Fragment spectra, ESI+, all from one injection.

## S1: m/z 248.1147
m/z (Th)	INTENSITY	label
161.0821	1.00	C8H9N4+ (loss of C3H5NO2)
179.0927	0.87	C8H11N4O+ (loss of C3H3NO)
137.0822	0.60	C6H9N4+ (loss of C5H5NO2)
124.0871	0.58	C6H10N3+ (loss of C5H4N2O2)
220.1194	0.28	C10H14N5O+ (loss of CO)
112.0885	0.16
110.0718	0.15	C5H8N3+ (loss of C6H6N2O2)
207.0905	0.12
202.1109	0.11
122.0728	0.11	C8H10O+•
163.0999	0.11
162.0874	0.10
136.0885	0.10
204.1275	0.10
-> Tentative composition C11H14N5O2+. Retention time: 452 s.

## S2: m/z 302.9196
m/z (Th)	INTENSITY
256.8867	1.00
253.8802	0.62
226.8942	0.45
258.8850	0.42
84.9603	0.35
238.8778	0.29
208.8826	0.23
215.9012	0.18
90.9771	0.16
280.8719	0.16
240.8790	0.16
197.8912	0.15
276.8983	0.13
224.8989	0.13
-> Reads as inorganic or metal-containing ion. Retention time: 471 s.

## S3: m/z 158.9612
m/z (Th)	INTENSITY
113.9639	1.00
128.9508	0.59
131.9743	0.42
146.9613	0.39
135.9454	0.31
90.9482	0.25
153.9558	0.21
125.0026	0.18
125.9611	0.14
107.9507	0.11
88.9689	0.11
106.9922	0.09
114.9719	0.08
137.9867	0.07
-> Reads as inorganic or metal-containing ion. Retention time: 540 s.

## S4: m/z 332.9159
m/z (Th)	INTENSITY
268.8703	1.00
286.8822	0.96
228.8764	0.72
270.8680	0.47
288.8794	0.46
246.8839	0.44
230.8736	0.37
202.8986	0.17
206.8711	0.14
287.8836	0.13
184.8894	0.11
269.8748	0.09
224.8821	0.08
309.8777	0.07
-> Reads as inorganic or metal-containing ion. Retention time: 469 s.

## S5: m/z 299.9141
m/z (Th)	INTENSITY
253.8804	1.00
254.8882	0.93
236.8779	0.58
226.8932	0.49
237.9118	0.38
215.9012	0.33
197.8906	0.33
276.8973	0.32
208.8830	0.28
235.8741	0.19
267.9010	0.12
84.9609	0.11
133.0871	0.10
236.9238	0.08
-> Reads as inorganic or metal-containing ion. Retention time: 474 s.

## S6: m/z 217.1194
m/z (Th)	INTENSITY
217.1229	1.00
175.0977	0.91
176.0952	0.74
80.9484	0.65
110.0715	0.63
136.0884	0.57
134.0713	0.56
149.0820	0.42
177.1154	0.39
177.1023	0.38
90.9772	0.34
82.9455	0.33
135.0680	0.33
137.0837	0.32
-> Fragments with one fitting formula: 134.0713 C7H8N3+, 110.0715 C5H8N3+. Possible markers: 110.0715 (histidine immonium). Formula: undetermined. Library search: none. Retention time: 460 s.

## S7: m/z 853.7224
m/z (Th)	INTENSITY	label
853.7241	1.00	C53H98NaO6+ precursor
117.0914	0.25	C6H13O2+
115.0755	0.17	C6H11O2+
101.0601	0.14	C5H9O2+
87.0447	0.14	C4H7O2+
83.0862	0.11	C6H11+
99.0818	0.11
95.0868	0.10	C7H11+
81.0711	0.09	C6H9+
175.1351	0.08
143.1196	0.08
81.0323	0.08	C3H6NaO+
195.0454	0.07
337.1601	0.07
-> Tentative composition C53H98NaO6+. Retention time: 463 s.

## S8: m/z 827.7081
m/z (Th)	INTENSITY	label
827.7086	1.00	C51H96NaO6+ precursor
571.4684	0.10
95.0860	0.09	C7H11+
81.0706	0.09	C6H9+
549.4857	0.07	C33H66NaO4+
117.0913	0.07	C6H13O2+
573.4824	0.06
83.0861	0.06	C6H11+
85.1018	0.05	C6H13+
109.1016	0.04	C8H13+
572.4715	0.04
551.5017	0.04	C33H68NaO4+
97.1017	0.04	C7H13+
121.1013	0.04	C9H13+
-> Composition C51H96NaO6+; not identified further. Class: Glycerolipids. This ion alone may not settle the call. Retention time: 461 s.

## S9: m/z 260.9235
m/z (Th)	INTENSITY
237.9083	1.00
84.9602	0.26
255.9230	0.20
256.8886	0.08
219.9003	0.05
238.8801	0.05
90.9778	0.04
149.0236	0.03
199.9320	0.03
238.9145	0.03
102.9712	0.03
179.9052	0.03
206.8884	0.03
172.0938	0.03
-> Reads as inorganic or metal-containing ion. Retention time: 482 s.

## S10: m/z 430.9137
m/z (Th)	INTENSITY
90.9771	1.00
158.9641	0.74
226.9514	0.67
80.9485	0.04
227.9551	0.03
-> Likely salt cluster ion: C6H6O12Na7+. Retention time: 466 s.

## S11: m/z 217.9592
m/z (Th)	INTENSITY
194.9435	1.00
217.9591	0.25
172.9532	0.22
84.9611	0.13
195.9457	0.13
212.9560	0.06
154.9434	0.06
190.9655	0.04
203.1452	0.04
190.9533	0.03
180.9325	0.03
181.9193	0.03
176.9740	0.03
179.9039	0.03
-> Reads as inorganic or metal-containing ion. Retention time: 494 s.

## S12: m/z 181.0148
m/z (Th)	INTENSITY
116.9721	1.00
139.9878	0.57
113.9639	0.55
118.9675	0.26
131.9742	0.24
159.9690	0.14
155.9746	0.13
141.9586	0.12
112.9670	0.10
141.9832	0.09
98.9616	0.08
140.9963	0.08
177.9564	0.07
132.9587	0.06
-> Reads as inorganic or metal-containing ion. Retention time: 468 s.

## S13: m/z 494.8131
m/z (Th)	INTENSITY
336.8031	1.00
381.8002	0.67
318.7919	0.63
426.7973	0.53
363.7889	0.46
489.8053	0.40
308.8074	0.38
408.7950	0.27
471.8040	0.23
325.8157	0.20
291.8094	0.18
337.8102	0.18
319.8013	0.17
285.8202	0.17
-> Reads as inorganic or metal-containing ion. Retention time: 454 s.

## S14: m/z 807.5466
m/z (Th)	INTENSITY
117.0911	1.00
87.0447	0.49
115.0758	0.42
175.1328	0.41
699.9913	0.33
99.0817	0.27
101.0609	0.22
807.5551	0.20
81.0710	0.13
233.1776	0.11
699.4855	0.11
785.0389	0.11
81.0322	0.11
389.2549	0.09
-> Fragments with one fitting formula: 115.0758 C6H11O2+, 101.0609 C5H9O2+, 87.0447 C4H7O2+, 81.0710 C6H9+. Formula: undetermined. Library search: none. Retention time: 455 s.

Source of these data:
Species: Homo sapiens
Instrument: Q Exactive
Study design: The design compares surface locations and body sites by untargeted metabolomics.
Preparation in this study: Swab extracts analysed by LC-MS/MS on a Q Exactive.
Run details: material: skin swab
Title: MS Human habitat Group 3
